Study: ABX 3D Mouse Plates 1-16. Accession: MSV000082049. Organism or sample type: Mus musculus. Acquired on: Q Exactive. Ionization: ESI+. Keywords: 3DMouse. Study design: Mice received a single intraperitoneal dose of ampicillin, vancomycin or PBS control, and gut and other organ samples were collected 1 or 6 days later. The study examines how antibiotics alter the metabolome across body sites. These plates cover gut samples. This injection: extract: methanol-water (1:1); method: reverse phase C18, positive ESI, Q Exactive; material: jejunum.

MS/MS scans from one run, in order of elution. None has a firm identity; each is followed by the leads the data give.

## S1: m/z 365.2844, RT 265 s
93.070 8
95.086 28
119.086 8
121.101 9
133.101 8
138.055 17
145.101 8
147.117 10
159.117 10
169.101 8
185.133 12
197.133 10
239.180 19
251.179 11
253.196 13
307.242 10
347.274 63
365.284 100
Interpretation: Ion formula probably C26H37O+. This scan alone may not settle the call.
Annotated peaks: 365.284 C26H37O+ precursor | 347.274 C26H35+ (loss of H2O) | 307.242 C23H31+ (loss of C3H6O) | 253.196 C19H25+ (loss of C7H12O) | 251.179 C19H23+ (loss of C7H14O) | 239.180 C18H23+ (loss of C8H14O) | 197.133 C15H17+ (loss of C11H20O) | 185.133 C14H17+ (loss of C12H20O) | 169.101 C13H13+ (loss of C13H24O) | 159.117 C12H15+ | 147.117 C11H15+ | 145.101 C11H13+ | 133.101 C10H13+ | 121.101 C9H13+ | 119.086 C9H11+ | 95.086 C7H11+ | 93.070 C7H9+

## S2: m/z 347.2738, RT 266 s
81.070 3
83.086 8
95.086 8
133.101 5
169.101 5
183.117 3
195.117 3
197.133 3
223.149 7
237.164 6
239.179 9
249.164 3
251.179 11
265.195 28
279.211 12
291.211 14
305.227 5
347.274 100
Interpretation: Ion formula probably C26H35+. This scan alone may not settle the call.
Annotated peaks: 347.274 C26H35+ precursor | 305.227 C23H29+ (loss of C3H6) | 291.211 C22H27+ (loss of C4H8) | 279.211 C21H27+ (loss of C5H8) | 265.195 C20H25+ (loss of C6H10) | 251.179 C19H23+ (loss of C7H12) | 249.164 C19H21+ (loss of C7H14) | 239.179 C18H23+ (loss of C8H12) | 237.164 C18H21+ (loss of C8H14) | 223.149 C17H19+ (loss of C9H16) | 197.133 C15H17+ (loss of C11H18) | 195.117 C15H15+ (loss of C11H20) | 183.117 C14H15+ (loss of C12H20) | 169.101 C13H13+ (loss of C13H22) | 133.101 C10H13+ | 95.086 C7H11+ | 83.086 C6H11+ | 81.070 C6H9+

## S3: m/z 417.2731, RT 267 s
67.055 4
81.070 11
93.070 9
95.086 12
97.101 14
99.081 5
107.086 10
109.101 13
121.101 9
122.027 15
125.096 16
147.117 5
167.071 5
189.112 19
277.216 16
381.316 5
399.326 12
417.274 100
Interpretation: C22H38N2NaO4+; most likely C22H38N2O4 as [M+Na]+. No structure assigned. This ion alone may not settle the call.
Annotated peaks: 417.274 C22H38N2NaO4+ precursor | 277.216 C18H29O2+ (loss of C4H9N2NaO2) | 189.112 C9H17O4+ | 167.071 C9H11O3+ | 147.117 C11H15+ | 125.096 C8H13O+ | 121.101 C9H13+ | 109.101 C8H13+ | 107.086 C8H11+ | 99.081 C6H11O+ | 97.101 C7H13+ | 95.086 C7H11+ | 93.070 C7H9+ | 81.070 C6H9+ | 67.055 C5H7+

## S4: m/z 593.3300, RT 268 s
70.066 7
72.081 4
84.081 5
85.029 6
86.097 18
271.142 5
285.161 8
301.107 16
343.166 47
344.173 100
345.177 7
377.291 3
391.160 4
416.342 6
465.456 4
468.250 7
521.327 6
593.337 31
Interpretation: C33H45N4O6+; most likely C33H44N4O6 as [M+H]+. No structure assigned. Class: Tetrapyrroles and derivatives.
Chance of each structure for C33H44N4O6 [M+H]+: 0.16 CCC1=C(C)C(Cc2[nH]c(C=C3N=C(CC4NC(=O)C(C)C4CC)C(C)=C3CCC(=O)O)c(CCC(=O)O)c2C)NC1=O (in silico) | 0.84 something else
Annotated peaks: 593.337 C33H45N4O6+ precursor | 468.250 C26H34N3O5+ (loss of C7H11NO) | 344.173 C19H24N2O4+• | 343.166 C19H23N2O4+ | 301.107 C17H17O5+ | 285.161 C17H21N2O2+ | 86.097 C5H12N+ | 85.029 C4H5O2+ | 84.081 C5H10N+ | 70.066 C4H8N+

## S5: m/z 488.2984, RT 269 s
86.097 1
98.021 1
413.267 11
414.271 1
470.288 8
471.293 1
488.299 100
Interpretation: Likely glycocholic acid, CC(CCC(=O)NCC(=O)O)C1CCC2C3C(O)CC4CC(O)CCC4(C)C3CC(O)C12C or a close isomer (C26H43NO6, [M+Na]+). Class: Steroids and steroid derivatives.
Chance of each structure for C26H43NO6 [M+Na]+: 0.39 glycocholic acid, CC(CCC(=O)NCC(=O)O)C1CCC2C3C(O)CC4CC(O)CCC4(C)C3CC(O)C12C | 0.11 CC(CCC(=O)NCC(=O)O)C1CCC2C3CC(O)C4CC(O)CCC4(C)C3CC(O)C12C | 0.05 CC(CCC(=O)NCC(=O)O)C1CCC2C3(O)CCC4CC(O)CCC4(C)C3CC(O)C12C | 0.45 something else
Annotated peaks: 488.299 C26H43NNaO6+ precursor | 470.288 C26H41NNaO5+ (loss of H2O) | 413.267 C24H38NaO4+ (loss of C2H5NO2) | 98.021 C2H5NNaO2+ | 86.097 C5H12N+

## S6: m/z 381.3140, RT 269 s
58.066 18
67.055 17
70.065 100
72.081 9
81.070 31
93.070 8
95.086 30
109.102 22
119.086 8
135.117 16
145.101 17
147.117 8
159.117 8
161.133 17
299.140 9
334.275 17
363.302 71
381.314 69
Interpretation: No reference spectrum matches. No confident formula. Fragments with one fitting formula: 161.133 C12H17+, 159.117 C12H15+, 147.117 C11H15+, 145.101 C11H13+, 135.117 C10H15+, 119.086 C9H11+, 109.102 C8H13+, 95.086 C7H11+, 93.070 C7H9+, 81.070 C6H9+, 72.081 C4H10N+, 70.065 C4H8N+, 67.055 C5H7+, 58.066 C3H8N+. Commonly read as 70.065 (proline immonium), though other structures fit.

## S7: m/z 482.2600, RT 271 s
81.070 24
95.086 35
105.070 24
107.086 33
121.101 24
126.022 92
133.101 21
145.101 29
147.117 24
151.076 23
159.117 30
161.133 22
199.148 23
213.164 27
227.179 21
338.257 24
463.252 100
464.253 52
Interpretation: Ion formula probably C21H40NO11+. The call may need more than this one scan.
Annotated peaks: 227.179 C17H23+ | 213.164 C16H21+ | 199.148 C15H19+ | 161.133 C12H17+ | 159.117 C12H15+ | 151.076 C9H11O2+ | 147.117 C11H15+ | 145.101 C11H13+ | 133.101 C10H13+ | 121.101 C9H13+ | 107.086 C8H11+ | 105.070 C8H9+ | 95.086 C7H11+ | 81.070 C6H9+

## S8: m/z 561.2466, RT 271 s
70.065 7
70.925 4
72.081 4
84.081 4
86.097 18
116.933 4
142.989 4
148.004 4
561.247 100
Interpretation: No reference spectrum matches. No confident formula. Fragments with one fitting formula: 86.097 C5H12N+, 84.081 C5H10N+, 72.081 C4H10N+, 70.065 C4H8N+. Commonly read as 86.097 (leucine or isoleucine immonium), 84.081 (lysine or pipecolate immonium), 70.065 (proline immonium), though other structures fit.

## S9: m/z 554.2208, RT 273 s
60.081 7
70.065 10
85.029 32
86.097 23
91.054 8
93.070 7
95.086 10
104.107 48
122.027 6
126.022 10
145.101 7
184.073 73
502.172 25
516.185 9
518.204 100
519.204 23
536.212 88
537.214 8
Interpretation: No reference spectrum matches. No confident formula. Losses from the precursor: H2O to 536.212. Fragments with one fitting formula: 145.101 C11H13+, 104.107 C5H14NO+, 95.086 C7H11+, 93.070 C7H9+, 91.054 C7H7+, 86.097 C5H12N+, 85.029 C4H5O2+, 70.065 C4H8N+, 60.081 C3H10N+. Commonly read as 104.107 (choline), 85.029 (the acylcarnitine marker), though other structures fit.

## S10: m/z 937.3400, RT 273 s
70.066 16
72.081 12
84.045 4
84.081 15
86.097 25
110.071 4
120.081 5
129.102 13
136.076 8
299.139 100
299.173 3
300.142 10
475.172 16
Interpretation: C45H53N4O18+; most likely C45H52N4O18 as [M+H]+. No structure assigned. Class: Tetrapyrroles and derivatives.
Chance of each structure for C45H52N4O18 [M+H]+: 0.27 Bilirubin diglucuronide, C=CC1=C(C)C(=Cc2[nH]c(Cc3[nH]c(C=C4NC(=O)C(C)=C4C=C)c(C)c3CCC(=O)OC3OC(C(=O)O)C(O)C(O)C3O)c(CCC(=O)OC3OC(C(=O)O)C(O)C(O)C3O)c2C)NC1=O | 0.73 something else
Annotated peaks: 299.139 C17H19N2O3+ | 136.076 C8H10NO+ | 120.081 C8H10N+ | 86.097 C5H12N+ | 84.081 C5H10N+ | 84.045 C4H6NO+ | 72.081 C4H10N+ | 70.066 C4H8N+

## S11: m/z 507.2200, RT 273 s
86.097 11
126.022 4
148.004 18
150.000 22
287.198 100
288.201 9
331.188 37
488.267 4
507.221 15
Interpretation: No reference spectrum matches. No confident formula. Losses from the precursor: C6H8O6 to 331.188. Fragments with one fitting formula: 86.097 C5H12N+.

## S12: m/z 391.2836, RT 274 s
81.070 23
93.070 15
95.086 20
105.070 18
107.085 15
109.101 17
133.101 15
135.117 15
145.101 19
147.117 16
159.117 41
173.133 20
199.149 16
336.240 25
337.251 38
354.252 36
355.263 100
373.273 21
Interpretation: C24H39O4+; most likely C24H38O4 as [M+H]+. No structure assigned. Class: Steroids and steroid derivatives.
Chance of each structure for C24H38O4 [M+H]+: 0.06 3beta,6beta-Dihydroxychol-4-en-24-oic Acid, CC(CCC(=O)O)C1CCC2C3CC(O)C4=CC(O)CCC4(C)C3CCC12C | 0.06 3beta,7beta-Dihydroxychol-5-en-24-oic Acid, CC(CCC(=O)O)C1CCC2C3C(O)C=C4CC(O)CCC4(C)C3CCC12C | 0.88 something else
Annotated peaks: 373.273 C24H37O3+ (loss of H2O) | 355.263 C24H35O2+ (loss of 2 H2O) | 199.149 C15H19+ (loss of C9H20O4) | 173.133 C13H17+ | 159.117 C12H15+ | 147.117 C11H15+ | 145.101 C11H13+ | 135.117 C10H15+ | 133.101 C10H13+ | 109.101 C8H13+ | 107.085 C8H11+ | 105.070 C8H9+ | 95.086 C7H11+ | 93.070 C7H9+ | 81.070 C6H9+

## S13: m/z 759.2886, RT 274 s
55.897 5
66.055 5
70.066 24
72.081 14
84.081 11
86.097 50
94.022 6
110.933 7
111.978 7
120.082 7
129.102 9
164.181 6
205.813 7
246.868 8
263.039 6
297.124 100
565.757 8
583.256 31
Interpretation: Ion formula probably C39H43N4O12+. Class: Tetrapyrroles and derivatives.
Annotated peaks: 583.256 C33H35N4O6+ (loss of C6H8O6) | 297.124 C17H17N2O3+ | 120.082 C8H10N+ | 86.097 C5H12N+ | 84.081 C5H10N+ | 72.081 C4H10N+ | 70.066 C4H8N+

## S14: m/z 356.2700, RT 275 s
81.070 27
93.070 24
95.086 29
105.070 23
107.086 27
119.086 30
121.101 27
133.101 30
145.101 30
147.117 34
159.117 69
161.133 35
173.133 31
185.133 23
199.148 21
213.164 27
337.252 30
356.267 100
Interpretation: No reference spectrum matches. Tentative formulas, best first: C22H34N3O+ (score 0.51, explains 100%). If right, neutral C22H33N3O, [M+H]+. Under C22H34N3O+: fragments: 213.164 C16H21+, 199.148 C15H19+, 185.133 C14H17+, 173.133 C13H17+, 161.133 C12H17+, 159.117 C12H15+, 147.117 C11H15+, 145.101 C11H13+, 133.101 C10H13+, 121.101 C9H13+, 119.086 C9H11+, 107.086 C8H11+, 105.070 C8H9+, 95.086 C7H11+, 93.070 C7H9+, 81.070 C6H9+.

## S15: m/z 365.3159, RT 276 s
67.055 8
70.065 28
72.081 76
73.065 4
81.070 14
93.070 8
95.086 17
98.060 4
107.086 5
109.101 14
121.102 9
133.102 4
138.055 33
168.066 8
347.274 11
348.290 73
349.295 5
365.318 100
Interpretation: Tentatively the lipid FA 18:3;O amide of putrescine (C22H40N2O2, [M+H]+).
Annotated peaks: 365.318 C22H41N2O2+ precursor | 348.290 C22H38NO2+ (loss of NH3) | 138.055 C7H8NO2+ | 133.102 C10H13+ | 121.102 C9H13+ | 109.101 C8H13+ | 107.086 C8H11+ | 98.060 C5H8NO+ | 95.086 C7H11+ | 93.070 C7H9+ | 81.070 C6H9+ | 73.065 C4H9O+ | 72.081 C4H10N+ | 70.065 C4H8N+ | 67.055 C5H7+

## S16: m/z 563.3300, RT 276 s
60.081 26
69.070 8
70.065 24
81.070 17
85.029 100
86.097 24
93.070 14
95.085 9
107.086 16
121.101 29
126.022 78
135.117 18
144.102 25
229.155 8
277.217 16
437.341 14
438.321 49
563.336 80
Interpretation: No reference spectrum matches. No confident formula. Fragments with one fitting formula: 144.102 C7H14NO2+, 135.117 C10H15+, 121.101 C9H13+, 107.086 C8H11+, 95.085 C7H11+, 93.070 C7H9+, 86.097 C5H12N+, 85.029 C4H5O2+, 81.070 C6H9+, 70.065 C4H8N+, 69.070 C5H9+, 60.081 C3H10N+. Commonly read as 85.029 (the acylcarnitine marker), 70.065 (proline immonium), though other structures fit.

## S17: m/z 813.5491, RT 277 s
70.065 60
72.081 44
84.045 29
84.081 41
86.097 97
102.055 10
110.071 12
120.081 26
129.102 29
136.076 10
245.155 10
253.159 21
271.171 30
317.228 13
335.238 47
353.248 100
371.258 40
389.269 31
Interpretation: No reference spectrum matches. No confident formula. Fragments with one fitting formula: 120.081 C8H10N+, 110.071 C5H8N3+, 102.055 C4H8NO2+, 86.097 C5H12N+, 84.081 C5H10N+, 84.045 C4H6NO+, 72.081 C4H10N+, 70.065 C4H8N+. Commonly read as 120.081 (phenylalanine immonium), 86.097 (leucine or isoleucine immonium), 84.081 (lysine or pipecolate immonium), though other structures fit.

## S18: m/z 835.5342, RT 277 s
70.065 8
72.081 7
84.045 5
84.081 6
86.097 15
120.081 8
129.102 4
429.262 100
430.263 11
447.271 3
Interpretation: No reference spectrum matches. No confident formula. Fragments with one fitting formula: 120.081 C8H10N+, 86.097 C5H12N+, 84.081 C5H10N+, 72.081 C4H10N+, 70.065 C4H8N+.

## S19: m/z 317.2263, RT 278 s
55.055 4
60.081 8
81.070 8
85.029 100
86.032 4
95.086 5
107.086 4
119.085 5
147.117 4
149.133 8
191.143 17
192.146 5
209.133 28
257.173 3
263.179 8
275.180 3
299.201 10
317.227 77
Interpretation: Ion formula probably C24H29+. This scan alone may not settle the call.

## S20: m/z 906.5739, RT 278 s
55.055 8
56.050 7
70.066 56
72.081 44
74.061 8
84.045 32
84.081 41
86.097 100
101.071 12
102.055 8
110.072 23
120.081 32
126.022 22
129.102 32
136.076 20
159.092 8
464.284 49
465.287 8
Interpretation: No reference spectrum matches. No confident formula. Fragments with one fitting formula: 159.092 C10H11N2+, 136.076 C8H10NO+, 120.081 C8H10N+, 110.072 C5H8N3+, 102.055 C4H8NO2+, 101.071 C4H9N2O+, 86.097 C5H12N+, 84.081 C5H10N+, 84.045 C4H6NO+, 74.061 C3H8NO+, 72.081 C4H10N+, 70.066 C4H8N+, 56.050 C3H6N+, 55.055 C4H7+. Commonly read as 136.076 (tyrosine immonium), 120.081 (phenylalanine immonium), 110.072 (histidine immonium), though other structures fit.

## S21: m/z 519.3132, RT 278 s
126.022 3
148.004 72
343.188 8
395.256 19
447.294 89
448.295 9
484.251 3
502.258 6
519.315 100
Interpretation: Ion formula probably C24H48NaO10+. This scan alone may not settle the call.

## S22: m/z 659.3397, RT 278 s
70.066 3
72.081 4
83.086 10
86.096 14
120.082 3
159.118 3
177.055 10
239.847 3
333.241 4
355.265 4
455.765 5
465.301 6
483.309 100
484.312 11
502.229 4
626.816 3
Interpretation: Ion formula probably C32H47N6O9+. The call may need more than this one scan.
Annotated peaks: 502.229 C24H32N5O7+ (loss of C8H15NO2) | 483.309 C26H39N6O3+ (loss of C6H8O6) | 177.055 C10H9O3+ | 86.096 C5H12N+ | 83.086 C6H11+

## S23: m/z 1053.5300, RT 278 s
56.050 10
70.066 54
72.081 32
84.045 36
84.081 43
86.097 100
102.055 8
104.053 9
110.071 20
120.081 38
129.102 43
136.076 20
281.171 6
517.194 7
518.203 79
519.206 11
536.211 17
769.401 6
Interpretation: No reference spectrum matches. No confident formula. Fragments with one fitting formula: 136.076 C8H10NO+, 120.081 C8H10N+, 110.071 C5H8N3+, 102.055 C4H8NO2+, 86.097 C5H12N+, 84.081 C5H10N+, 84.045 C4H6NO+, 72.081 C4H10N+, 70.066 C4H8N+, 56.050 C3H6N+. Commonly read as 136.076 (tyrosine immonium), 120.081 (phenylalanine immonium), 110.071 (histidine immonium), though other structures fit.

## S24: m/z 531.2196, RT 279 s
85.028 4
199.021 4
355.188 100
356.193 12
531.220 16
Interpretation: C26H36NaO10+; most likely C26H36O10 as [M+Na]+. No structure assigned.
Annotated peaks: 531.220 C26H36NaO10+ precursor | 355.188 C20H28NaO4+ (loss of C6H8O6) | 199.021 C6H8NaO6+ | 85.028 C4H5O2+

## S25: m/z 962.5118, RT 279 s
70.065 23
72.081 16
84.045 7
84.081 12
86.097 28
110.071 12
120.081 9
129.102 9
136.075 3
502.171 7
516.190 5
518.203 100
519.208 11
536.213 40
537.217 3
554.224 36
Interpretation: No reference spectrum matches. No confident formula. Fragments with one fitting formula: 120.081 C8H10N+, 110.071 C5H8N3+, 86.097 C5H12N+, 84.081 C5H10N+, 84.045 C4H6NO+, 72.081 C4H10N+, 70.065 C4H8N+. Commonly read as 86.097 (leucine or isoleucine immonium), 70.065 (proline immonium), though other structures fit.
